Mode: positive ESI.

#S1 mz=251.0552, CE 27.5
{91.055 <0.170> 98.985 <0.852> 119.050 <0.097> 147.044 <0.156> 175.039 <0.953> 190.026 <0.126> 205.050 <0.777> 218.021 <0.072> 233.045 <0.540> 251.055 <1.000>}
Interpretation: Likely formula C12H10O6 ([M+H]+, ion C12H11O6+). Estimated probability 0.77.
Peak formulas, by exact mass: 91.055 C7H7+; 119.050 C8H7O+; 147.044 C9H7O2+; 175.039 C10H7O3+ loss of C2H4O3; 190.026 C10H6O4+•; 205.050 C11H9O4+ loss of CH2O2; 233.045 C12H9O5+ loss of H2O; 251.055 precursor

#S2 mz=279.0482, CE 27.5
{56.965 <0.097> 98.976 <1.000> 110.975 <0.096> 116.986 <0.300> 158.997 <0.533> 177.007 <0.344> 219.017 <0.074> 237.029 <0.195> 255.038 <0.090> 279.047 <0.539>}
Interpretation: Likely calcium adduct ion: CaC5H16N2O7Na+. Estimated probability 0.68.

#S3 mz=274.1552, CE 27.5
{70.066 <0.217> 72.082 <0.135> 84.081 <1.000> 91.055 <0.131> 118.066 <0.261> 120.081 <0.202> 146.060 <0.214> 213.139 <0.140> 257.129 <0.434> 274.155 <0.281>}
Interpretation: Likely formula C15H19N3O2 ([M+H]+, ion C15H20N3O2+). Estimated probability 0.81.
Peak formulas, by exact mass: 70.066 C4H8N+; 72.082 C4H10N+; 84.081 C5H10N+; 91.055 C7H7+; 118.066 C8H8N+; 120.081 C8H10N+; 146.060 C9H8NO+; 213.139 C14H17N2+ loss of CH3NO2; 257.129 C15H17N2O2+ loss of NH3; 274.155 precursor

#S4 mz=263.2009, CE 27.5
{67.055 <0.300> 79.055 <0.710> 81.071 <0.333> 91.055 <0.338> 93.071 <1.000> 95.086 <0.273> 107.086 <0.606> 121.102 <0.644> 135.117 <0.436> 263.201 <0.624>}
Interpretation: A weak lead: FA 17:3;O, C17H28O3, [M+H-H2O]+. Estimated probability 0.56.
Peak formulas, by exact mass: 67.055 C5H7+; 79.055 C6H7+; 81.071 C6H9+; 91.055 C7H7+; 93.071 C7H9+; 95.086 C7H11+; 107.086 C8H11+; 121.102 C9H13+; 135.117 C10H15+; 263.201 precursor

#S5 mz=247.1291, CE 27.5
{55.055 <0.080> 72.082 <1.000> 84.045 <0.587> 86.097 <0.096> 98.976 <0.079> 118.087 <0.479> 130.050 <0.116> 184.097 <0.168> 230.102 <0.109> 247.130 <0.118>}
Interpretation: [M+H]+ of C10H18N2O5; best candidate, uncertain: gamma-glutamylvaline, CC(C)C(NC(=O)CCC(N)C(=O)O)C(=O)O. Estimated probability 0.70.
Peak formulas, by exact mass: 55.055 C4H7+; 72.082 C4H10N+; 84.045 C4H6NO+; 86.097 C5H12N+; 118.087 C5H12NO2+; 130.050 C5H8NO3+; 184.097 C9H14NO3+ loss of CH5NO2; 230.102 C10H16NO5+ loss of NH3; 247.130 precursor
Candidates for C10H18N2O5 [M+H]+, with the chance of each: gamma-glutamylvaline, CC(C)C(NC(=O)CCC(N)C(=O)O)C(=O)O: 70%; 2-amino-5-[[(1S)-1-carboxybutyl]amino]-5-oxopentanoic acid, CCCC(NC(=O)CCC(N)C(=O)O)C(=O)O: 4%; not listed: 26%

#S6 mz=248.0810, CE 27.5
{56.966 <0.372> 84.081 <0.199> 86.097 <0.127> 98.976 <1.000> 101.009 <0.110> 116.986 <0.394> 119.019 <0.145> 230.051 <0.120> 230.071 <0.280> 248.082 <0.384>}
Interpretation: Likely calcium adduct ion: CaC8H18NO5+. Estimated probability 0.68.

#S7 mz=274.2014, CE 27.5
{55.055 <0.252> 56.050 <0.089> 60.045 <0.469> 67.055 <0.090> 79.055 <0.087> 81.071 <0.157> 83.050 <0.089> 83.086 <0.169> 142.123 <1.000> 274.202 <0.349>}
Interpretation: Likely formula C14H27NO4 ([M+H]+, ion C14H28NO4+). Estimated probability 0.89.
Peak formulas, by exact mass: 55.055 C4H7+; 56.050 C3H6N+; 60.045 C2H6NO+; 67.055 C5H7+; 79.055 C6H7+; 81.071 C6H9+; 83.050 C5H7O+; 83.086 C6H11+; 142.123 C8H16NO+; 274.202 precursor

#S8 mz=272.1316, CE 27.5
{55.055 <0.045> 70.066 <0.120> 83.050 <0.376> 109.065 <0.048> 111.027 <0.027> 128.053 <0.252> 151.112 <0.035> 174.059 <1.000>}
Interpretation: Ion formula probably C13H22NO3S+. Estimated probability 0.79.
Peak formulas, by exact mass: 55.055 C4H7+; 70.066 C4H8N+; 83.050 C5H7O+; 109.065 C7H9O+; 128.053 C6H10NS+; 174.059 C7H12NO2S+ loss of C6H10O

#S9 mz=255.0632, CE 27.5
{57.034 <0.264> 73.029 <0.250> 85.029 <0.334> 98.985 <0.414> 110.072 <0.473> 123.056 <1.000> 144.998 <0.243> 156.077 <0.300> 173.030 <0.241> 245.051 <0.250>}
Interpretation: Low-mass fragments fit 123.056 C6H7N2O+, 110.072 C5H8N3+, 85.029 C4H5O2+, 73.029 C3H5O2+. Commonly read as 110.072 (histidine immonium), though other structures fit.

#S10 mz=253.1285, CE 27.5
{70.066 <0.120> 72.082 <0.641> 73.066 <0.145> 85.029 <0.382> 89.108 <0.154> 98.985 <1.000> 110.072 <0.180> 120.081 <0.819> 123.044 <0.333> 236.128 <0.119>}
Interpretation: Neutral losses: C6H12O6 to 73.066. Low-mass fragments fit 120.081 C8H10N+, 110.072 C5H8N3+. Commonly read as 120.081 (phenylalanine immonium), 110.072 (histidine immonium), though other structures fit.

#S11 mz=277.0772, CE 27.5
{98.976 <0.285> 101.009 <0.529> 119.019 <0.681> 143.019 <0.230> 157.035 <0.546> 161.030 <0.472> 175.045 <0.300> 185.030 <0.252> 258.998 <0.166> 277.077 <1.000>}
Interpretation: No confident match or formula.

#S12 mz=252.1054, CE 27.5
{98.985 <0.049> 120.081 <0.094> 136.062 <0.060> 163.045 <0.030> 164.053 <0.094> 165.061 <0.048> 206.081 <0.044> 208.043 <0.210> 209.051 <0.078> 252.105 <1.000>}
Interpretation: Likely formula C13H17NO2S ([M+H]+, ion C13H18NO2S+). Estimated probability 0.73.
Peak formulas, by exact mass: 120.081 C8H10N+; 163.045 C9H9NS+•; 164.053 C9H10NS+ loss of C4H8O2; 165.061 C9H11NS+•; 208.043 C10H10NO2S+ loss of C3H8; 209.051 C10H11NO2S+•; 252.105 precursor

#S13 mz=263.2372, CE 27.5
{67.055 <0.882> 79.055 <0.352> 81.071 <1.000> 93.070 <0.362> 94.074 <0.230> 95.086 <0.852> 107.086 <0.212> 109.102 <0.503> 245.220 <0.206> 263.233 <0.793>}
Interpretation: Low-mass fragments fit 109.102 C8H13+, 107.086 C8H11+, 95.086 C7H11+, 93.070 C7H9+.

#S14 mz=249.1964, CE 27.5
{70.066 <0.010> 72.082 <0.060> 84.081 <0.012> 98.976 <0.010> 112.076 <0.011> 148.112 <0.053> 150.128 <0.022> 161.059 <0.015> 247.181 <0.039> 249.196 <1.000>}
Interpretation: [M+H]+ of C15H24N2O; best candidate, uncertain: Matrine, O=C1CCCC2C3CCCN4CCCC(CN12)C34. Estimated probability 0.58.
Peak formulas, by exact mass: 70.066 C4H8N+; 72.082 C4H10N+; 84.081 C5H10N+; 112.076 C6H10NO+; 148.112 C10H14N+; 150.128 C10H16N+ loss of C5H9NO; 249.196 precursor
Candidates for C15H24N2O [M+H]+, with the chance of each: Matrine, O=C1CCCC2C3CCCN4CCCC(CN12)C34: 58%; Lupanine, O=C1CCCC2C3CC(CN12)C1CCCCN1C3: 10%; 2,13-diazatetracyclo[7.7.1.02,7.013,17]heptadecan-3-one, O=C1CCCC2CC3CCCN4CCCC(C34)N12: 9%; not listed: 23%

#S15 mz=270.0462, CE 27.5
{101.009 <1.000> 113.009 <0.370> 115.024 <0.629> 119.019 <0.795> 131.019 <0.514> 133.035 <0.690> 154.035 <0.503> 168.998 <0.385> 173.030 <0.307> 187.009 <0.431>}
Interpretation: No confident match or formula.

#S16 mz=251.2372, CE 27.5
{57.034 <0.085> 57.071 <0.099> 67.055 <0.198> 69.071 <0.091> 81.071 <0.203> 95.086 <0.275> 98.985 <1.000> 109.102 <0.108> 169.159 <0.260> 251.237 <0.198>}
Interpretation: Composition C17H31O+; not identified further. Estimated probability 1.00.
Peak formulas, by exact mass: 57.034 C3H5O+; 57.071 C4H9+; 67.055 C5H7+; 69.071 C5H9+; 81.071 C6H9+; 95.086 C7H11+; 109.102 C8H13+; 169.159 C11H21O+ loss of C6H10; 251.237 precursor

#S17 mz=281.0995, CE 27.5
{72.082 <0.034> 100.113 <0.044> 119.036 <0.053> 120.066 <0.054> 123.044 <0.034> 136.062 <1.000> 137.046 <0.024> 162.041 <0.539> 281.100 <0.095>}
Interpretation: [M+H]+ of C10H12N6O4; best candidate, uncertain: 3-hydroxy-2-(7H-purin-6-ylcarbamoylamino)butanoic acid, CC(O)C(NC(=O)Nc1ncnc2nc[nH]c12)C(=O)O. Estimated probability 0.66.
Peak formulas, by exact mass: 119.036 C5H3N4+; 120.066 C4H10NO3+; 136.062 C5H6N5+; 162.041 C6H4N5O+; 281.100 precursor
Candidates for C10H12N6O4 [M+H]+, with the chance of each: 3-hydroxy-2-(7H-purin-6-ylcarbamoylamino)butanoic acid, CC(O)C(NC(=O)Nc1ncnc2nc[nH]c12)C(=O)O: 66%; not listed: 34%

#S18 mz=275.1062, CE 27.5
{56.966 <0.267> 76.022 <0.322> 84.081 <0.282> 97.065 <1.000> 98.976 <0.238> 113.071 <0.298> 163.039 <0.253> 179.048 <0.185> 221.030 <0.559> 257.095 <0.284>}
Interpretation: Likely formula C11H18N2O4S ([M+H]+, ion C11H19N2O4S+). Likely class: Carboxylic acids and derivatives. Estimated probability 0.75.
Peak formulas, by exact mass: 76.022 C2H6NS+; 84.081 C5H10N+; 97.065 C6H9O+; 113.071 C5H9N2O+; 163.039 C9H7O3+; 179.048 C5H11N2O3S+ loss of C6H8O; 257.095 C11H17N2O3S+ loss of H2O
Candidates for C11H18N2O4S [M+H]+, with the chance of each: CCCC=CC(=O)NC(CS)C(=O)NCC(=O)O (in silico): 17%; not listed: 83%

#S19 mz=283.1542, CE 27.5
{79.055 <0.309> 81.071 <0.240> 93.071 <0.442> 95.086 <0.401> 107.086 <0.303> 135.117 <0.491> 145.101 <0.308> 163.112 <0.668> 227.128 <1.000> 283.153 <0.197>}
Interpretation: Likely formula C15H22O5 ([M+H]+, ion C15H23O5+). Estimated probability 0.81.
Peak formulas, by exact mass: 79.055 C6H7+; 81.071 C6H9+; 93.071 C7H9+; 95.086 C7H11+; 107.086 C8H11+; 135.117 C10H15+; 145.101 C11H13+; 163.112 C11H15O+; 227.128 C12H19O4+ loss of C3H4O; 283.153 precursor

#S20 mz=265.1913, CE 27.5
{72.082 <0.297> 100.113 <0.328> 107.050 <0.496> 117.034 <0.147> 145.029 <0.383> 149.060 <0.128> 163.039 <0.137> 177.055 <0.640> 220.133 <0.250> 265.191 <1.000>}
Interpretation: Ion formula probably C15H25N2O2+. Estimated probability 0.82.
Peak formulas, by exact mass: 72.082 C4H10N+; 100.113 C6H14N+; 107.050 C7H7O+; 117.034 C8H5O+; 145.029 C9H5O2+; 149.060 C9H9O2+; 220.133 C13H18NO2+ loss of C2H7N; 265.191 precursor

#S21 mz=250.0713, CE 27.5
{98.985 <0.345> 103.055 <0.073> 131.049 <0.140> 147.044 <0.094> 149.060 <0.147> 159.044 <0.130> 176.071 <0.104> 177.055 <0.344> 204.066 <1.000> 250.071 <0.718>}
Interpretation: Likely formula C12H11NO5 ([M+H]+, ion C12H12NO5+). Estimated probability 0.72.
Peak formulas, by exact mass: 103.055 C8H7+; 131.049 C9H7O+; 147.044 C9H7O2+; 149.060 C9H9O2+; 159.044 C10H7O2+ loss of C2H5NO3; 176.071 C10H10NO2+ loss of C2H2O3; 177.055 C10H9O3+ loss of C2H3NO2; 204.066 C11H10NO3+ loss of CH2O2; 250.071 precursor

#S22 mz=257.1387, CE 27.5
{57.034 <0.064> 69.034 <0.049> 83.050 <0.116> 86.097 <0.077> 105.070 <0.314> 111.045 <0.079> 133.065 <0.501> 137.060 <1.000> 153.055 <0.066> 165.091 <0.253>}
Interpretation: [M+H]+ of C13H20O5; best candidate, uncertain: 2-[4-(3-Hydroxypropyl)-2-methoxyphenoxy]-1,3-propanediol, COc1cc(CCCO)ccc1OC(CO)CO. Estimated probability 0.61.
Peak formulas, by exact mass: 57.034 C3H5O+; 69.034 C4H5O+; 83.050 C5H7O+; 105.070 C8H9+; 111.045 C6H7O2+; 133.065 C9H9O+; 137.060 C8H9O2+; 153.055 C8H9O3+; 165.091 C10H13O2+ loss of C3H8O3
Candidates for C13H20O5 [M+H]+, with the chance of each: 2-[4-(3-Hydroxypropyl)-2-methoxyphenoxy]-1,3-propanediol, COc1cc(CCCO)ccc1OC(CO)CO: 61%; not listed: 39%

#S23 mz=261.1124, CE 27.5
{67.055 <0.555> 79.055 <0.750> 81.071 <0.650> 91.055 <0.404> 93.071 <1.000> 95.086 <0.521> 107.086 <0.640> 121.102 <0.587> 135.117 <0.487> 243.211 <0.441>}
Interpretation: Low-mass fragments fit 135.117 C10H15+, 121.102 C9H13+, 107.086 C8H11+, 95.086 C7H11+, 93.071 C7H9+, 91.055 C7H7+. Commonly read as 91.055 (benzyl or tropylium), though other structures fit.

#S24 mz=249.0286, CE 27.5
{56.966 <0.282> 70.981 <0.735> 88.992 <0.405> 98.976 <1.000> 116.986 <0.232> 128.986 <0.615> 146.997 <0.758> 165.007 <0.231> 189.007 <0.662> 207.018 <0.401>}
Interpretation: Likely calcium adduct ion: CaC7H13O7+. Estimated probability 0.91.

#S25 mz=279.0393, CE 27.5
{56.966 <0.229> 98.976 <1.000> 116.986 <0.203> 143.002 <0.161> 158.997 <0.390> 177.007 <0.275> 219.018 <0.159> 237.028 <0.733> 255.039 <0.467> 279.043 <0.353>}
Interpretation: Likely calcium adduct ion: CaC8H15O8+. Estimated probability 0.84.

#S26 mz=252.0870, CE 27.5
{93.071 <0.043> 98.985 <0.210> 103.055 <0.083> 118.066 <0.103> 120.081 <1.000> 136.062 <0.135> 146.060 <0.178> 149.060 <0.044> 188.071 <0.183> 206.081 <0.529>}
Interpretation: [M+H]+ of C12H13NO5, probably n-carboxyacetyl-d-phenylalanine, O=C(O)CC(=O)NC(Cc1ccccc1)C(=O)O. Estimated probability 0.72.
Peak formulas, by exact mass: 93.071 C7H9+ from *Cc1ccccc1; 103.055 C8H7+; 118.066 C8H8N+; 120.081 C8H10N+ phenylalanine immonium; 146.060 C9H8NO+; 149.060 C9H9O2+ from *C(Cc1ccccc1)C(=O)O; 188.071 C11H10NO2+ loss of CH2O2 + H2O; 206.081 C11H12NO3+ loss of CH2O2
Candidates for C12H13NO5 [M+H]+, with the chance of each: n-carboxyacetyl-d-phenylalanine, O=C(O)CC(=O)NC(Cc1ccccc1)C(=O)O: 72%; not listed: 28%

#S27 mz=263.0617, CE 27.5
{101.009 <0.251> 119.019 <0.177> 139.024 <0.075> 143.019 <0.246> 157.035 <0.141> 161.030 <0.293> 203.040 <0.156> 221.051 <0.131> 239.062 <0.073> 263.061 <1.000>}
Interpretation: Neutral losses: C2H2O to 221.051, C2H4O2 to 203.040, C6H10O5 to 101.009.

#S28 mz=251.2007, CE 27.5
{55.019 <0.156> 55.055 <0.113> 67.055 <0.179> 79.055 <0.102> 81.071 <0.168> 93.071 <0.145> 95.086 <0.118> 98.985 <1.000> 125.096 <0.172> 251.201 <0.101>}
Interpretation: Composition C16H27O2+; not identified further. Estimated probability 1.00.
Peak formulas, by exact mass: 55.019 C3H3O+; 55.055 C4H7+; 67.055 C5H7+; 79.055 C6H7+; 81.071 C6H9+; 93.071 C7H9+; 95.086 C7H11+; 125.096 C8H13O+; 251.201 precursor

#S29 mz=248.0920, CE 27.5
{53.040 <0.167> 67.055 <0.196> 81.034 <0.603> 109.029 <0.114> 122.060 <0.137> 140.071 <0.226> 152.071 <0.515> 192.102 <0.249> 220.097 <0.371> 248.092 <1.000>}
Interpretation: Likely formula C13H13NO4 ([M+H]+, ion C13H14NO4+). Estimated probability 0.85.
Peak formulas, by exact mass: 53.040 C4H5+; 67.055 C5H7+; 81.034 C5H5O+; 109.029 C6H5O2+; 122.060 C7H8NO+; 140.071 C7H10NO2+; 152.071 C8H10NO2+ loss of C5H4O2; 192.102 C11H14NO2+ loss of C2O2; 220.097 C12H14NO3+ loss of CO; 248.092 precursor

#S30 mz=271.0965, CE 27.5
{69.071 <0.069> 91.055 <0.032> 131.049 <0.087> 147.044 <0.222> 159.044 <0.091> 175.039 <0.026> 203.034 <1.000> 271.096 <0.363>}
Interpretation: [M+H]+ of C16H14O4; best candidate, uncertain: Imperatorin, CC(C)=CCOc1c2occc2cc2ccc(=O)oc12. Estimated probability 0.60.
Peak formulas, by exact mass: 69.071 C5H9+; 131.049 C9H7O+; 147.044 C9H7O2+; 159.044 C10H7O2+; 203.034 C11H7O4+ loss of C5H8; 271.096 precursor
Candidates for C16H14O4 [M+H]+, with the chance of each: Imperatorin, CC(C)=CCOc1c2occc2cc2ccc(=O)oc12: 60%; isoimperatorin, CC(C)=CCOc1c2ccoc2cc2oc(=O)ccc12: 9%; 9-(2-methylbut-3-en-2-yloxy)furo[3,2-g]chromen-7-one, C=CC(C)(C)Oc1c2occc2cc2ccc(=O)oc12: 9%; not listed: 22%

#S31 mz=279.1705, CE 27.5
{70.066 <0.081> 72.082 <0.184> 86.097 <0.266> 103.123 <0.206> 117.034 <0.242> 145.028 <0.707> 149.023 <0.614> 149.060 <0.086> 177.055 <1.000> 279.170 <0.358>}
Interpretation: [M+H]+ of C15H22N2O3; best candidate, uncertain: Feruloylcadaverine, COc1cc(C=CC(=O)NCCCCCN)ccc1O. Estimated probability 0.68.
Peak formulas, by exact mass: 70.066 C4H8N+; 72.082 C4H10N+; 86.097 C5H12N+; 103.123 C5H15N2+; 117.034 C8H5O+; 145.028 C9H5O2+; 149.023 C8H5O3+; 149.060 C9H9O2+; 177.055 C10H9O3+; 279.170 precursor
Candidates for C15H22N2O3 [M+H]+, with the chance of each: Feruloylcadaverine, COc1cc(C=CC(=O)NCCCCCN)ccc1O: 68%; not listed: 32%

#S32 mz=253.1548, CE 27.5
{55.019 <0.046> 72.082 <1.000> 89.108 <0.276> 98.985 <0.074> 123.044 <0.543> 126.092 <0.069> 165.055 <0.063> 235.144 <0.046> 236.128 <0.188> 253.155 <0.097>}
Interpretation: [M+H]+ of C13H20N2O3, probably N-(4-aminobutyl)-3-(3,4-dihydroxyphenyl)propanimidic acid, NCCCCNC(=O)CCc1ccc(O)c(O)c1. Estimated probability 0.74.
Peak formulas, by exact mass: 55.019 C3H3O+; 72.082 C4H10N+ from *CCCCN; 89.108 C4H13N2+ from *NCCCCN; 123.044 C7H7O2+ from *Cc1ccc(O)c(O)c1; 126.092 C7H12NO+; 165.055 C9H9O3+ from *C(=O)CCc1ccc(O)c(O)c1; 235.144 C13H19N2O2+ loss of H2O; 236.128 C13H18NO3+ loss of NH3; 253.155 precursor
Candidates for C13H20N2O3 [M+H]+, with the chance of each: N-(4-aminobutyl)-3-(3,4-dihydroxyphenyl)propanimidic acid, NCCCCNC(=O)CCc1ccc(O)c(O)c1: 74%; not listed: 26%

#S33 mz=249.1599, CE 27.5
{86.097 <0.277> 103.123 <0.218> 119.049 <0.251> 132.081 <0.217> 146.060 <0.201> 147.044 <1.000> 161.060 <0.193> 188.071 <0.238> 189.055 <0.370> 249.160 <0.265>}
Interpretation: Ion formula probably C14H21N2O2+. Estimated probability 0.59.
Peak formulas, by exact mass: 86.097 C5H12N+; 103.123 C5H15N2+; 119.049 C8H7O+; 132.081 C9H10N+; 146.060 C9H8NO+; 147.044 C9H7O2+; 161.060 C10H9O2+ loss of C4H12N2; 249.160 precursor
Candidates for C14H20N2O2 [M+H]+, with the chance of each: Coumaroylcadaverine, NCCCCCNC(=O)C=Cc1ccc(O)cc1: 30%; CNCCCCNC(=O)C=Cc1ccc(O)cc1 (in silico): 3%; not listed: 67%

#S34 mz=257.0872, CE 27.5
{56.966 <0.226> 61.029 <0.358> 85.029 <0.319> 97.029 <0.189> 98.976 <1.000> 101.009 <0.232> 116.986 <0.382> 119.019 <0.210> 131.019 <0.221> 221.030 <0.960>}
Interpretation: Unknown.

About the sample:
Organism listed for the study: Ficus carica
MS platform: Q Exactive
Project: Reference metabolome of Ficus carica, several tissues, redundant spectra removed
